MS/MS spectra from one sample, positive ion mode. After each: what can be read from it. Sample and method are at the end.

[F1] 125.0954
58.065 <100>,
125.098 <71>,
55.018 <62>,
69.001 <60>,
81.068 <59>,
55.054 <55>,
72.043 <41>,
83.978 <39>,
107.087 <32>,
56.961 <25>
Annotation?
Small ions: 58.065 C3H8N+, 55.054 C4H7+, 55.018 C3H3O+. Retention time: 1.9 min.

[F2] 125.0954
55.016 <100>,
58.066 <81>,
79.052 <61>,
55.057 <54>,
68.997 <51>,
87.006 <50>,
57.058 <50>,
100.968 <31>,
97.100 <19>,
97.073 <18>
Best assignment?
Best ion formula, uncertain: C8H13O+. Much of the strong signal is not assigned to this ion. Retention time: 1.9 min.

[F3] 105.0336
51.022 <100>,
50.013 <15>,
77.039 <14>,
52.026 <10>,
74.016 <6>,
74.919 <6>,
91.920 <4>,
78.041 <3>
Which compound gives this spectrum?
Best ion formula, uncertain: C7H5O+. A better scan would help confirm this. Retention time: 2.0 min.
Fragment ions: 51.022 C4H3+; 77.039 C6H5+

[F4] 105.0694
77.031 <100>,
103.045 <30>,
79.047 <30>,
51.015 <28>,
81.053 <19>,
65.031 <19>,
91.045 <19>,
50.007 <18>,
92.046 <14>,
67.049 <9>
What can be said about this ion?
Best ion formula, uncertain: C8H9+. A better scan would help confirm this. Much of the strong signal is not assigned to this ion. Retention time: 2.0 min.

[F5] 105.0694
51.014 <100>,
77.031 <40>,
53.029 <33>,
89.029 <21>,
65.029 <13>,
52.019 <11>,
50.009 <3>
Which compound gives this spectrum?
Best ion formula, uncertain: C8H9+. Much of the strong signal is not assigned to this ion. Retention time: 2.0 min.

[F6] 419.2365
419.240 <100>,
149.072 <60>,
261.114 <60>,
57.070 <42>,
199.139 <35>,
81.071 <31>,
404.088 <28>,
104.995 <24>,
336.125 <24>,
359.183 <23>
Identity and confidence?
Small ions: 81.071 C6H9+, 57.070 C4H9+. Retention time: 2.1 min.

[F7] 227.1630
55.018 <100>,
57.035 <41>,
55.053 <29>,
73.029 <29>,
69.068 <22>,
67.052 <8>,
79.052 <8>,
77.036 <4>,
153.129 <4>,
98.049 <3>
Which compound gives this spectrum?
Likely formula C13H22O3 ([M+H]+, ion C13H23O3+). Retention time: 2.1 min.
Possible structures for C13H22O3 [M+H]+ (probability): 8-ethenoxyoctyl prop-2-enoate, C=COCCCCCCCCOC(=O)C=C: 12%; other: 88%
Fragment ions: 55.018 C3H3O+; 55.053 C4H7+; 57.035 C3H5O+; 73.029 C3H5O2+

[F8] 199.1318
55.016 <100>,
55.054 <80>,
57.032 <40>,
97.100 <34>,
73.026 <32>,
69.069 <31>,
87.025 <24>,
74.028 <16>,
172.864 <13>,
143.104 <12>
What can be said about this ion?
Best ion formula, uncertain: C11H19O3+. Retention time: 2.1 min.
Fragment ions: 55.016 C3H3O+; 55.054 C4H7+; 57.032 C3H5O+; 69.069 C5H9+; 97.100 C7H13+

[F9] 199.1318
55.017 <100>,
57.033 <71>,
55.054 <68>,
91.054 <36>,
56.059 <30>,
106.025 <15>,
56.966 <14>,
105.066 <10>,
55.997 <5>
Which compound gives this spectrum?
Best ion formula, uncertain: C11H19O3+. Retention time: 2.1 min.
Fragment ions: 55.017 C3H3O+; 55.054 C4H7+; 57.033 C3H5O+; 91.054 C7H7+

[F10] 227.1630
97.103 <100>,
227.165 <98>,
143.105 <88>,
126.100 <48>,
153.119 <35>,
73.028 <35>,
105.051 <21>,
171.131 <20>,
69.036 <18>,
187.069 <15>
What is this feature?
The ion is C13H23O3+. A better scan would help confirm this. Much of the strong signal is not assigned to this ion. Retention time: 2.1 min.

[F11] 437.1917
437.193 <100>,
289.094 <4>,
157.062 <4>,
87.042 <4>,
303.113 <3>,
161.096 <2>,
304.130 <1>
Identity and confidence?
Best ion formula, uncertain: C24H30NaO6+. This ion alone may not settle the call. Retention time: 2.1 min.
Fragment ions: 87.042 C4H7O2+; 157.062 C9H10NaO+; 161.096 C11H13O+; 437.193 precursor

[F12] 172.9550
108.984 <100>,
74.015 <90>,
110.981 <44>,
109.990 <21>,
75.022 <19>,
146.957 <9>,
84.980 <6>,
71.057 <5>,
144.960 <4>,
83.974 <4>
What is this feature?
Best ion formula, uncertain: C7H3Cl2O+. Retention time: 2.2 min.
Possible structures for C7H4Cl2O2 [M+H-H2O]+ (probability): 2,6-dichlorobenzoic acid, O=C(O)c1c(Cl)cccc1Cl: 45%; other: 55%
Fragment ions: 144.960 C6H3Cl2+

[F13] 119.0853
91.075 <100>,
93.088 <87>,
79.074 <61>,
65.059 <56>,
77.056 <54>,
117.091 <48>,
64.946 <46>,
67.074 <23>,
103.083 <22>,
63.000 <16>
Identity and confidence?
Best ion formula, uncertain: C9H11+. A better scan would help confirm this. Retention time: 2.2 min.

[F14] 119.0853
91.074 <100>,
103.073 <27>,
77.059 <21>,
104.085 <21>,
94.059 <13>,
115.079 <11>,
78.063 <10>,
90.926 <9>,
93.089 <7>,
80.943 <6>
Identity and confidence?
Best ion formula, uncertain: C9H11+. A better scan would help confirm this. Much of the strong signal is not assigned to this ion. Retention time: 2.2 min.

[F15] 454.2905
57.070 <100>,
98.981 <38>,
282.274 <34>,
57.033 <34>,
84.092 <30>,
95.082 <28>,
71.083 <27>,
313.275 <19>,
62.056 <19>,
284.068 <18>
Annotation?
Best ion formula, uncertain: C21H45NO7P+. A better scan would help confirm this. Retention time: 2.3 min.
Fragment ions: 57.033 C3H5O+; 57.070 C4H9+; 313.275 C19H37O3+

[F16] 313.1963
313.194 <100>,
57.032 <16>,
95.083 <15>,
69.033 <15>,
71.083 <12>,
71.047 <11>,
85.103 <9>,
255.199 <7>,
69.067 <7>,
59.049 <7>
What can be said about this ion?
Small ions: 59.049 C3H7O+, 57.032 C3H5O+. Retention time: 2.3 min.

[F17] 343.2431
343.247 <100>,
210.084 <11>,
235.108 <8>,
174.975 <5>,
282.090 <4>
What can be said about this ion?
Best ion formula, uncertain: C17H36NaO5+. This ion alone may not settle the call. Retention time: 2.3 min.

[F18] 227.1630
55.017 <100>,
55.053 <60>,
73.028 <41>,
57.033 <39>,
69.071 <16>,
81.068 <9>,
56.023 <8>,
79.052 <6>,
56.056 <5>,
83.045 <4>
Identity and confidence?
Likely formula C13H22O3 ([M+H]+, ion C13H23O3+). Retention time: 2.3 min.
Possible structures for C13H22O3 [M+H]+ (probability): 8-ethenoxyoctyl prop-2-enoate, C=COCCCCCCCCOC(=O)C=C: 12%; other: 88%
Fragment ions: 55.017 C3H3O+; 55.053 C4H7+; 57.033 C3H5O+; 69.071 C5H9+; 73.028 C3H5O2+; 79.052 C6H7+; 81.068 C6H9+

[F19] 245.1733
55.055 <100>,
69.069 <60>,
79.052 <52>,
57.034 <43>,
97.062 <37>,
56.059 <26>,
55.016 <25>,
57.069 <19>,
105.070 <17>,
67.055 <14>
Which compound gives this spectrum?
Likely formula C13H24O4 ([M+H]+, ion C13H25O4+). Retention time: 2.3 min.
Fragment ions: 55.016 C3H3O+; 55.055 C4H7+; 57.034 C3H5O+; 57.069 C4H9+; 67.055 C5H7+; 69.069 C5H9+; 105.070 C8H9+

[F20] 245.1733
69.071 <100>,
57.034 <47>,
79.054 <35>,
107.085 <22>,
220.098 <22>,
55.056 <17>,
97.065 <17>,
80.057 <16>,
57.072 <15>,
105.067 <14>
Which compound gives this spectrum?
Likely formula C13H24O4 ([M+H]+, ion C13H25O4+). Much of the strong signal is not assigned to this ion. Retention time: 2.3 min.

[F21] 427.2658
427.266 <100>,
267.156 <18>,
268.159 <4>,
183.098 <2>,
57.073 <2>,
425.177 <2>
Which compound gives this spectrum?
Best ion formula, uncertain: C21H40NaO7+. Retention time: 2.3 min.
Fragment ions: 183.098 C8H16NaO3+; 267.156 C13H24NaO4+; 427.266 precursor

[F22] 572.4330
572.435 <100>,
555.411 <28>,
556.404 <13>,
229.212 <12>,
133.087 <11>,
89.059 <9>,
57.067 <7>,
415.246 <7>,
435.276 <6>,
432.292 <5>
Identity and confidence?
The ion is C28H62NO10+. A better scan would help confirm this. Retention time: 2.4 min.
Fragment ions: 89.059 C4H9O2+; 133.087 C6H13O3+; 555.411 C28H59O10+; 556.404 C27H58NO10+; 572.435 precursor

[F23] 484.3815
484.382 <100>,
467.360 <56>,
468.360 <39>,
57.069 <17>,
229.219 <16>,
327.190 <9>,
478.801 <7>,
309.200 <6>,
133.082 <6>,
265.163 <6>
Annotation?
Best ion formula, uncertain: C24H54NO8+. A better scan would help confirm this. Retention time: 2.4 min.

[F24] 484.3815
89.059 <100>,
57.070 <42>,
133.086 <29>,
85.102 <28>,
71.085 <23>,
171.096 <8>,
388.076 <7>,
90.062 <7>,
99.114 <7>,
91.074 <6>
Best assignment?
[M+NH4]+ of C24H50O8; a weak lead is CCCCCCCCCCOCCOCCOCCOCCOCCOCCOCCO or something close to it. Likely class: Organooxygen compounds. Retention time: 2.4 min.
Possible structures for C24H50O8 [M+NH4]+ (probability): CCCCCCCCCCOCCOCCOCCOCCOCCOCCOCCO: 64%; other: 36%
Fragment ions: 57.070 C4H9+; 71.085 C5H11+; 85.102 C6H13+; 89.059 C4H9O2+; 91.074 C4H11O2+; 133.086 C6H13O3+

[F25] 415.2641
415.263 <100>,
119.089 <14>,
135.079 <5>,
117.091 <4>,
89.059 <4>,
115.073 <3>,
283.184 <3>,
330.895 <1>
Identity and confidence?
Best ion formula, uncertain: C20H40NaO7+. A better scan would help confirm this. Retention time: 2.4 min.

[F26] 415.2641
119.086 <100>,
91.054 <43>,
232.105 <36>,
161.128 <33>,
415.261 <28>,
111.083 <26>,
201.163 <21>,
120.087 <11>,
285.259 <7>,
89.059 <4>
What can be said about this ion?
[M+Na]+ of C20H40O7; a weak lead is 2-[2-[2-[2-(2-decoxyethoxy)ethoxy]ethoxy]ethoxy]acetic acid, CCCCCCCCCCOCCOCCOCCOCCOCC(=O)O or something close to it. A better scan would help confirm this. Retention time: 2.4 min.
Possible structures for C20H40O7 [M+Na]+ (probability): 2-[2-[2-[2-(2-decoxyethoxy)ethoxy]ethoxy]ethoxy]acetic acid, CCCCCCCCCCOCCOCCOCCOCCOCC(=O)O: 62%; other: 38%
Fragment ions: 91.054 C7H7+; 119.086 C9H11+; 201.163 C15H21+; 415.261 precursor

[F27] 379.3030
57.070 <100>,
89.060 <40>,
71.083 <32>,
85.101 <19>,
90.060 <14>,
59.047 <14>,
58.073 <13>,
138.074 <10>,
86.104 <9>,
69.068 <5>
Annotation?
Likely formula C20H42O6 ([M+H]+, ion C20H43O6+). A better scan would help confirm this. Retention time: 2.4 min.
Possible structures for C20H42O6 [M+H]+ (probability): 2-[2-[2-[2-(2-decoxyethoxy)ethoxy]ethoxy]ethoxy]ethanol, CCCCCCCCCCOCCOCCOCCOCCOCCO: 31%; CCCCCCC(C)CCOCCOCCOCCOCCOCCO: 5%; CCCCCCCC(C)COCCOCCOCCOCCOCCO: 3%; CCCCCC(C)CCCOCCOCCOCCOCCOCCO: 3%; CC(C)CCCCCCCOCCOCCOCCOCCOCCO: 3%; other: 55%
Fragment ions: 57.070 C4H9+; 69.068 C5H9+; 85.101 C6H13+; 89.060 C4H9O2+

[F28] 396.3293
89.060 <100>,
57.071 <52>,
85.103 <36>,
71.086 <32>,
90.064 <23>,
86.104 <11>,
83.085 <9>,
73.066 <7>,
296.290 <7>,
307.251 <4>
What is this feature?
[M+NH4]+ of C20H42O6; a weak lead is 2-[2-[2-[2-(2-decoxyethoxy)ethoxy]ethoxy]ethoxy]ethanol, CCCCCCCCCCOCCOCCOCCOCCOCCO or something close to it. Retention time: 2.4 min.
Possible structures for C20H42O6 [M+NH4]+ (probability): 2-[2-[2-[2-(2-decoxyethoxy)ethoxy]ethoxy]ethoxy]ethanol, CCCCCCCCCCOCCOCCOCCOCCOCCO: 34%; other: 66%
Fragment ions: 57.071 C4H9+; 71.086 C5H11+; 83.085 C6H11+; 89.060 C4H9O2+

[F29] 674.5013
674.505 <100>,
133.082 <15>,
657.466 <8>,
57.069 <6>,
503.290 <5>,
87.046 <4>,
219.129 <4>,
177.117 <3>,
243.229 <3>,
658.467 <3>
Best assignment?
Best ion formula, uncertain: C33H72NO12+. Retention time: 2.4 min.

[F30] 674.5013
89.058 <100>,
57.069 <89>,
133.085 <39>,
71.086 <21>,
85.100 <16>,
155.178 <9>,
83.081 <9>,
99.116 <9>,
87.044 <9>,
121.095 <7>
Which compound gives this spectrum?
[M+NH4]+ of C33H68O12; a weak lead is CCCCCCCCCCCOCCOCCOCCOCCOCCOCCOCCOCCOCCOCCOCCO or something close to it. Likely class: Organooxygen compounds. Retention time: 2.4 min.
Possible structures for C33H68O12 [M+NH4]+ (probability): CCCCCCCCCCCOCCOCCOCCOCCOCCOCCOCCOCCOCCOCCOCCO: 64%; other: 36%
Fragment ions: 57.069 C4H9+; 71.086 C5H11+; 85.100 C6H13+; 87.044 C4H7O2+; 89.058 C4H9O2+; 99.116 C7H15+; 133.085 C6H13O3+; 155.178 C11H23+

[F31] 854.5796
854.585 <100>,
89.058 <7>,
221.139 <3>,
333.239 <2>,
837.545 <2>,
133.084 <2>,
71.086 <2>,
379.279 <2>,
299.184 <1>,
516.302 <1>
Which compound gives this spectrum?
The ion is C43H84NO15+. A better scan would help confirm this. Retention time: 2.5 min.
Fragment ions: 71.086 C5H11+; 133.084 C6H13O3+; 221.139 C10H21O5+; 299.184 C16H27O5+; 333.239 C21H33O3+; 379.279 C23H39O4+; 516.302 C22H46NO12+; 854.585 precursor

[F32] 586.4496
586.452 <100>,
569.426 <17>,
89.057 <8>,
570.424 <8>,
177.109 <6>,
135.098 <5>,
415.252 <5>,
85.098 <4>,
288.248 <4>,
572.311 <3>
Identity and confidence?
The ion is C29H64NO10+. A better scan would help confirm this. Retention time: 2.5 min.

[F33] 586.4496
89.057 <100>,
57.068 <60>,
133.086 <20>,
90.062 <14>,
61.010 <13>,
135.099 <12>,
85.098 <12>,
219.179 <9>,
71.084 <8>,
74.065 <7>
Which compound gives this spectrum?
The ion is C29H64NO10+. A better scan would help confirm this. Much of the strong signal is not assigned to this ion. Retention time: 2.5 min.

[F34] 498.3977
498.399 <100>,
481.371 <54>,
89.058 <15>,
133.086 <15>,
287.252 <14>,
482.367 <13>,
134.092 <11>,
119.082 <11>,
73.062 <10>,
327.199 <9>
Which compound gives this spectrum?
The ion is C25H56NO8+. Likely class: Organooxygen compounds. A better scan would help confirm this. Retention time: 2.5 min.
Fragment ions: 133.086 C6H13O3+; 327.199 C14H31O8+; 481.371 C25H53O8+; 482.367 C24H52NO8+; 498.399 precursor

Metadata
Organism: Antarctic bacteria
Mass spectrometer: Agilent QTOF
Study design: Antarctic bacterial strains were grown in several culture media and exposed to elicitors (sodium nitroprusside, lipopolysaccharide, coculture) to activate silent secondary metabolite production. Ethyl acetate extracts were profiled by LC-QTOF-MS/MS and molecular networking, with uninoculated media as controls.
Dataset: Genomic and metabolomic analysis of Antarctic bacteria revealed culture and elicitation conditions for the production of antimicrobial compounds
